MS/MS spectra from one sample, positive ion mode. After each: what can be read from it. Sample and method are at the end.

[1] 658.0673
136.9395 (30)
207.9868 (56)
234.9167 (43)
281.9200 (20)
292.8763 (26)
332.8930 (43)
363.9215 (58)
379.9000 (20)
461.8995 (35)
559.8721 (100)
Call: Likely inorganic or metal-containing ion. Confidence 0.65. Eluted at 0.4 min.

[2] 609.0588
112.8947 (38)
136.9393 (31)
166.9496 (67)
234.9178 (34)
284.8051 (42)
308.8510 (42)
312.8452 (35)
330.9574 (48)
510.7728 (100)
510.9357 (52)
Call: Likely inorganic or metal-containing ion. Confidence 0.80. Eluted at 0.4 min.

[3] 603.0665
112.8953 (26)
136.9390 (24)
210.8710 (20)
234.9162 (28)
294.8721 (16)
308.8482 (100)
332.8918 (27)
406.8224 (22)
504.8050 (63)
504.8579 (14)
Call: Likely inorganic or metal-containing ion. Confidence 0.80. Eluted at 0.4 min.

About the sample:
Species: Mus musculus
Material: tibialis anterior skeletal muscle
Method: positive mode
Genotype: wild type
Data set: Metabolomics Workbench ST000753 - GNPS - Comparison of the metabolome and lipidome of wild type and mdx/mTR mice
